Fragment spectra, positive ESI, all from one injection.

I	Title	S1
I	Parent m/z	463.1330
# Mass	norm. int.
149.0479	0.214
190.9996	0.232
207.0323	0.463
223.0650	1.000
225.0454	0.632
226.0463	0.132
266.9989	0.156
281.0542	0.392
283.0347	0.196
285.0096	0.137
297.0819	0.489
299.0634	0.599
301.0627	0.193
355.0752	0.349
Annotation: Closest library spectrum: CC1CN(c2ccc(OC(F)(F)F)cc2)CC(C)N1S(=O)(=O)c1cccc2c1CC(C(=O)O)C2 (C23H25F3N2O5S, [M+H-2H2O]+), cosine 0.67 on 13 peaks; too weak to name it. Eluted at 7.9 min.

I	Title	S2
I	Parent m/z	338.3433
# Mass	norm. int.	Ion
83.0864	0.162	C6H11+
95.0860	0.129	C7H11+
97.1019	0.188	C7H13+
100.0761	0.096	C5H10NO+
109.1031	0.078
111.0807	0.064	C7H11O+
111.1179	0.128	C8H15+
123.1174	0.072	C9H15+
135.1171	0.072	C10H15+
149.1346	0.064
303.3062	0.210	C22H39+
321.3174	0.295	C22H41O+
322.3166	0.091
338.3446	1.000	precursor
Annotation: A weak lead: FA 22:1 amide, C22H43NO, [M+H]+. (p = 0.50). Eluted at 7.9 min.

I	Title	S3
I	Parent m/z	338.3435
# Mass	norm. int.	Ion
81.0704	0.104	C6H9+
83.0865	0.157	C6H11+
95.0858	0.102	C7H11+
97.1028	0.146
109.1013	0.109	C8H13+
111.1181	0.081
125.1341	0.065
135.1175	0.079	C10H15+
149.1342	0.076
163.1496	0.066
303.3054	0.177	C22H39+
321.3181	0.336
322.3203	0.077
338.3437	1.000	precursor
Annotation: A weak lead: FA 22:1 amide, C22H43NO, [M+H]+. (p = 0.51). Eluted at 8.0 min.

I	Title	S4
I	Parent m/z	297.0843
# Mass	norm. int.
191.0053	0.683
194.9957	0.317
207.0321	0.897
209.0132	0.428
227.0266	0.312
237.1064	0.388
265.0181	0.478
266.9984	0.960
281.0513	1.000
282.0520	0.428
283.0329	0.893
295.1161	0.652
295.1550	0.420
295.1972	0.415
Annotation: Best ion formula, uncertain: C12H13F3N2NaO2+. A better scan would help confirm this. Much of the strong signal is not assigned to this ion. Eluted at 8.0 min.

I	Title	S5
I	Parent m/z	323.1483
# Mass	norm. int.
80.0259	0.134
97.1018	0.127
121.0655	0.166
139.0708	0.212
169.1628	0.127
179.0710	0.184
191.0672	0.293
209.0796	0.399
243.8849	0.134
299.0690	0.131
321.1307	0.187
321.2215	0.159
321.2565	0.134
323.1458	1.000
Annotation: Best ion formula, uncertain: C15H24NaO6+. The call may need more than this one scan. Eluted at 8.0 min.

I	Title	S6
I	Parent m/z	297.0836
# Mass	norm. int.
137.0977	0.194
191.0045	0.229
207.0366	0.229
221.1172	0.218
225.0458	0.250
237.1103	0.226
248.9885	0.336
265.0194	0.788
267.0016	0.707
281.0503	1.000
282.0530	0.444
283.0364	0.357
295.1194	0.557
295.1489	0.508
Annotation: Tentatively Fluzinamide, CNC(=O)N1CC(Oc2cccc(C(F)(F)F)c2)C1 (C12H13F3N2O2, [M+Na]+). Much of the strong signal is not assigned to this ion. Eluted at 8.0 min.

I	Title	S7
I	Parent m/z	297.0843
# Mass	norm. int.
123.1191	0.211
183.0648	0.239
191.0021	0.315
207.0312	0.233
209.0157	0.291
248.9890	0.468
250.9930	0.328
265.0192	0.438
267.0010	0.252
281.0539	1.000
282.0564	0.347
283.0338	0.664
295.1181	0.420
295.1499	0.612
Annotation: Best ion formula, uncertain: C12H13F3N2NaO2+. A better scan would help confirm this. Much of the strong signal is not assigned to this ion. Eluted at 8.0 min.

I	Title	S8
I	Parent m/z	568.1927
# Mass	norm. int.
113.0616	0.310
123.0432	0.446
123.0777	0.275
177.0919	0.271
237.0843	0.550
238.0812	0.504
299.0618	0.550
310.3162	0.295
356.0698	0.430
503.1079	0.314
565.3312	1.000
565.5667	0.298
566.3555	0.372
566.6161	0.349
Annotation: Reads as siloxane background ion. A better scan would help confirm this. (p = 0.93). Eluted at 8.0 min.

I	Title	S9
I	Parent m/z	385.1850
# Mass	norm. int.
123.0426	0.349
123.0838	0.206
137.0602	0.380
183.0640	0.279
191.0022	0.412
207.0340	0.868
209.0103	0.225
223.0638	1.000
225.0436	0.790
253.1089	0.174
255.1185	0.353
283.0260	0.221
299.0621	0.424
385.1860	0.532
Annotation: Unknown. Eluted at 8.1 min.

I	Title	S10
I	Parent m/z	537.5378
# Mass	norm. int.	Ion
109.1015	0.023
167.1573	0.021
193.0846	0.031
255.1198	0.026
281.2966	0.274	C18H37N2+
282.2812	1.000	C18H36NO+
283.2836	0.203
284.2825	0.053
295.1180	0.021
299.3072	0.261	C18H39N2O+
300.3082	0.027
355.0927	0.020
535.2845	0.038
537.5353	0.319	precursor
Annotation: [M+H]+ of C34H68N2O2; a weak lead is N-[2-(hexadecanoylamino)ethyl]hexadecanamide, CCCCCCCCCCCCCCCC(=O)NCCNC(=O)CCCCCCCCCCCCCCC or something close to it. Likely class: Fatty Acyls. (p = 0.65). Eluted at 8.1 min.
Structure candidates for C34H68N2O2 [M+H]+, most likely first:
  0.65 N-[2-(hexadecanoylamino)ethyl]hexadecanamide, CCCCCCCCCCCCCCCC(=O)NCCNC(=O)CCCCCCCCCCCCCCC
  0.35 none of these

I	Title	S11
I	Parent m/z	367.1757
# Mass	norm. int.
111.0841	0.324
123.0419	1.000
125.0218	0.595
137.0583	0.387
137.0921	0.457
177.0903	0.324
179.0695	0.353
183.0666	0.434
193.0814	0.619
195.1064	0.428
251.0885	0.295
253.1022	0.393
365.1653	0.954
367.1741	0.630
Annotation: Best ion formula, uncertain: C19H27O7+. This ion alone may not settle the call. Much of the strong signal is not assigned to this ion. Eluted at 8.1 min.

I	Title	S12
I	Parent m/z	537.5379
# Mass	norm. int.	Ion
83.0882	0.014
123.0427	0.042
123.0816	0.014
254.2475	0.023
256.2675	0.018
281.2954	0.274	C18H37N2+
282.2805	1.000	C18H36NO+
283.2825	0.169
293.1734	0.020
299.3095	0.271
300.3119	0.087
337.2016	0.015
535.3043	0.027
537.5377	0.257	precursor
Annotation: Likely formula C34H68N2O2 ([M+H]+, ion C34H69N2O2+). A better scan would help confirm this. (p = 0.83). Eluted at 8.1 min.
Structure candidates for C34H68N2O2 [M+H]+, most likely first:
  0.16 N-[2-(hexadecanoylamino)ethyl]hexadecanamide, CCCCCCCCCCCCCCCC(=O)NCCNC(=O)CCCCCCCCCCCCCCC
  0.05 2-hexyl-N-[2-(2-hexyldecanoylamino)ethyl]decanamide, CCCCCCCCC(CCCCCC)C(=O)NCCNC(=O)C(CCCCCC)CCCCCCCC
  0.79 none of these

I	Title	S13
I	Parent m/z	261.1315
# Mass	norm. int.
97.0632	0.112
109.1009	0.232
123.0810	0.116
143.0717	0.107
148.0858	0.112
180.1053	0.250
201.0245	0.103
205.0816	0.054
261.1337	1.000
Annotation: Fragments with one fitting formula: 123.0810 C8H11O+, 109.1009 C8H13+. Eluted at 8.1 min.

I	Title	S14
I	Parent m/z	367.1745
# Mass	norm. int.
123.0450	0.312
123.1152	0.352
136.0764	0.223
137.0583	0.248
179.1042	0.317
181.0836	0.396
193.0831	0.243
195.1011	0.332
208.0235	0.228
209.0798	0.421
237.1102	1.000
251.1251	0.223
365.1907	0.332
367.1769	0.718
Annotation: Fragments with one fitting formula: 136.0764 C8H10NO+, 123.0450 C7H7O2+. Eluted at 8.2 min.

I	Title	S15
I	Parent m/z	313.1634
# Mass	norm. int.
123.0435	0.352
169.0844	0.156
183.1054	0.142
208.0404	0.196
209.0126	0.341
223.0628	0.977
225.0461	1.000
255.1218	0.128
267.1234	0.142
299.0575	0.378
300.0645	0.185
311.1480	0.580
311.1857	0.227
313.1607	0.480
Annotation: No confident match or formula. Eluted at 8.2 min.

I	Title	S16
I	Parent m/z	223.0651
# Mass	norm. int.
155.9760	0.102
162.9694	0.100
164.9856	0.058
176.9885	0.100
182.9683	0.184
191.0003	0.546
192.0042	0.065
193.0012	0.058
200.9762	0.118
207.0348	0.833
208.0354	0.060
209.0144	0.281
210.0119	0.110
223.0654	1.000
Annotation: Best ion formula, uncertain: C9H19S3+. A better scan would help confirm this. Eluted at 8.3 min.

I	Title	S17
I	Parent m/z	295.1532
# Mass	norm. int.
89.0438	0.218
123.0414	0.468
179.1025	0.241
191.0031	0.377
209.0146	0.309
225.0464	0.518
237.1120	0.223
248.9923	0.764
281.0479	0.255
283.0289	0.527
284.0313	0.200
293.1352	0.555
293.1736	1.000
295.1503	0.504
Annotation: No annotation. Eluted at 8.3 min.

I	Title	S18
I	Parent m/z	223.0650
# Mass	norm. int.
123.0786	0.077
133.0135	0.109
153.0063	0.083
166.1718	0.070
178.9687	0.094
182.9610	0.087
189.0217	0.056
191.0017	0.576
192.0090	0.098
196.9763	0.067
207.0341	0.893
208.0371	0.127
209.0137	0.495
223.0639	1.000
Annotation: Best ion formula, uncertain: C9H19S3+. A better scan would help confirm this. Eluted at 8.3 min.

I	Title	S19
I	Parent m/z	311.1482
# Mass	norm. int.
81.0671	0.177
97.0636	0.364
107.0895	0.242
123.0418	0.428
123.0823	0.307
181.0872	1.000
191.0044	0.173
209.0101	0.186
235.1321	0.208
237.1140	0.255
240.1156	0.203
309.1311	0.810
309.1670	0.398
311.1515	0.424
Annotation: Best ion formula, uncertain: C14H24NaO6+. A better scan would help confirm this. Eluted at 8.3 min.

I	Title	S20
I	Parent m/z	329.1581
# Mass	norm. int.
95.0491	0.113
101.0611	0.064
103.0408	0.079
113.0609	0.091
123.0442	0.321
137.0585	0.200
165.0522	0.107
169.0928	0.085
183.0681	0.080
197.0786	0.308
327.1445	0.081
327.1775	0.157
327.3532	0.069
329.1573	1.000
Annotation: Best ion formula, uncertain: C14H26NaO7+. This ion alone may not settle the call. Eluted at 8.3 min.

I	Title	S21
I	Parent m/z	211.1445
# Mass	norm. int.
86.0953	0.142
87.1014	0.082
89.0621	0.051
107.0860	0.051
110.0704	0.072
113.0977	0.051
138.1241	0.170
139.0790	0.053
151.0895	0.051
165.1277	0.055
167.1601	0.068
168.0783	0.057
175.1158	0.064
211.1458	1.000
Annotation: Best ion formula, uncertain: C11H19N2O2+. Eluted at 8.4 min.

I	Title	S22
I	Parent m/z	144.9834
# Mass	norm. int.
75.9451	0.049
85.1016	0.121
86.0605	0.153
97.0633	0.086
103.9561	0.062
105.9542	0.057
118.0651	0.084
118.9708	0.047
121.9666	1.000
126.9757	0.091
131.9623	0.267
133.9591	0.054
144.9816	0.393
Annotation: Reads as inorganic or metal-containing ion. (p = 0.80). Eluted at 8.4 min.

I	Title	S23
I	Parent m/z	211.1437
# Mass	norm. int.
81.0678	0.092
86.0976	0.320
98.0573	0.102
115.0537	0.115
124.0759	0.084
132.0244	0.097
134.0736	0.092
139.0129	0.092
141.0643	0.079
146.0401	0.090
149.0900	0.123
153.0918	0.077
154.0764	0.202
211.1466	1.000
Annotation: Fragments with one fitting formula: 86.0976 C5H12N+. Eluted at 8.4 min.

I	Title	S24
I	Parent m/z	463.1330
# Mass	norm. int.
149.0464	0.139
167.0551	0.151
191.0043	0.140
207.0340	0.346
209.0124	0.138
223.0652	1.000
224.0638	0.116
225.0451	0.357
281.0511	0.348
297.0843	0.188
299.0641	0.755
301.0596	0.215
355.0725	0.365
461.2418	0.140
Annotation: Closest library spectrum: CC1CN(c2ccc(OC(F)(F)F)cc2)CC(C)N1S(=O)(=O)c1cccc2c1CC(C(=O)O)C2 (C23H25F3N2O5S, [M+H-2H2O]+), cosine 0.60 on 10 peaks; too weak to name it. Eluted at 8.4 min.

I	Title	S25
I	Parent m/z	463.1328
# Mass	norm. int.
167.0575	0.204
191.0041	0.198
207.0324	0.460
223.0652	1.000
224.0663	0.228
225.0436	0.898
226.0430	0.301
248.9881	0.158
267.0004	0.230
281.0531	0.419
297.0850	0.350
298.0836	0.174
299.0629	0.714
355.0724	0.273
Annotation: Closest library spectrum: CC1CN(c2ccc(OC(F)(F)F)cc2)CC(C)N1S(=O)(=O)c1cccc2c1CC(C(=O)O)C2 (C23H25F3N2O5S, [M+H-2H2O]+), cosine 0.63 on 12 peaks; too weak to name it. Eluted at 8.4 min.

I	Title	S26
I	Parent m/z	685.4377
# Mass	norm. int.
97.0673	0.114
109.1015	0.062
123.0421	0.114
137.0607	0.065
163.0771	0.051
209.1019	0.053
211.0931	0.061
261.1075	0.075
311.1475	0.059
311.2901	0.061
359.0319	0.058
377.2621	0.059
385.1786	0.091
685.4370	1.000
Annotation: Ion formula C42H63NaO4P+; adduct and structure open. This ion alone may not settle the call. Eluted at 8.4 min.

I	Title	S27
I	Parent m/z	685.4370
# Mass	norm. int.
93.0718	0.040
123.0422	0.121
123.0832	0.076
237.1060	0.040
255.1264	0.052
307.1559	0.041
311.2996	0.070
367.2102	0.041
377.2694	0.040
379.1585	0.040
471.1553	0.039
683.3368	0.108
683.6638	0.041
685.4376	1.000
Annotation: Ion formula C42H63NaO4P+; adduct and structure open. This ion alone may not settle the call. Eluted at 8.4 min.

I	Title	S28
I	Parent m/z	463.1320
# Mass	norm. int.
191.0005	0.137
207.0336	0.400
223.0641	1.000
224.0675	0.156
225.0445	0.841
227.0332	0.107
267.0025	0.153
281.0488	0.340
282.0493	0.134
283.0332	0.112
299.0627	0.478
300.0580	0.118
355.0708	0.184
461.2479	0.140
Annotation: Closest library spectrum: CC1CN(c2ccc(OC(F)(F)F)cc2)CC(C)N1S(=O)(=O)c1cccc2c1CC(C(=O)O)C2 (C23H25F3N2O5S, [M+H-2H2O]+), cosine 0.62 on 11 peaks; too weak to name it. Eluted at 8.5 min.

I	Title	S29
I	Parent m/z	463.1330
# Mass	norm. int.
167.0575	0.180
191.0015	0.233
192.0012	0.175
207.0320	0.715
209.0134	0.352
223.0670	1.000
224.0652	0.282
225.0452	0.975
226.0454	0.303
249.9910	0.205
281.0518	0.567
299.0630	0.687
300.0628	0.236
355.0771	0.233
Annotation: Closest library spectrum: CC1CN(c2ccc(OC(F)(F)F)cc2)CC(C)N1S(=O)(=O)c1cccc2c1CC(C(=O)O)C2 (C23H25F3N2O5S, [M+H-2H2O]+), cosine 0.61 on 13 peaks; too weak to name it. Eluted at 8.5 min.

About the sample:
Organism or sample type: Eggerthella lenta
Instrument: maXis
Preparation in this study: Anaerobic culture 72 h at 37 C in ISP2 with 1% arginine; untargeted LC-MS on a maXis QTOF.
This injection: strain: DSM2243DSMZ; medium: ISP2 with 1% arginine; method: maXis; time: 72 h; setting: anaerobic, 37 C
Dataset: UCSF E lenta cultures of 30 isolates
Repository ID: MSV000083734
